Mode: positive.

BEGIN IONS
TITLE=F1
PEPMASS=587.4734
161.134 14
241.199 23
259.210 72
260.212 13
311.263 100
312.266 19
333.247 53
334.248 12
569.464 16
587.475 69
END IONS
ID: Likely formula C37H62O5 ([M+H]+, ion C37H63O5+). (p = 0.99). Retention time: 1319 s.
Fragment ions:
- 587.475 precursor
- 569.464 C37H61O4+ (H2O lost)
- 333.247 C21H33O3+
- 311.263 C19H35O3+
- 259.210 C18H27O+
- 241.199 C18H25+
- 161.134 C12H17+

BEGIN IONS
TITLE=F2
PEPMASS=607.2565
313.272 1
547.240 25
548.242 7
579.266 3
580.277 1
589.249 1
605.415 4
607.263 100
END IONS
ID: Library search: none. No formula scored well. Mass differences fit CO to 579.266, C2H4O2 to 547.240. Retention time: 1341 s.

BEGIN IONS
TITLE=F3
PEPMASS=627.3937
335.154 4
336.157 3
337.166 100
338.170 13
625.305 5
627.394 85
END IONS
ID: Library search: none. Tentative formulas, best first: C37H55O8+, score 0.10. Retention time: 1395 s.

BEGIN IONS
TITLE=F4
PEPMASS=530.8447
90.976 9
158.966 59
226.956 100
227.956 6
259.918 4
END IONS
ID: Likely inorganic or metal-containing ion. (p = 0.80). Retention time: 1725 s.

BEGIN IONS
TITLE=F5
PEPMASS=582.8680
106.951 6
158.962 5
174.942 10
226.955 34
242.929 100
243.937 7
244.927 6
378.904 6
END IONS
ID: Likely inorganic or metal-containing ion. (p = 0.80). Retention time: 1750 s.

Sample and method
Species: Desmonostoc sp.
Mass spectrometer: impact
Preparation in this study: Cyanobacterial extracts fractionated by activity-guided chromatography; bioactive fractions analysed by LC-HRMS/MS (Bruker impact QTOF) and GNPS dereplication.
Strain: Cc2 (strain 142)
Fraction: BA7
Study: Fractionation of strain 142 and 5
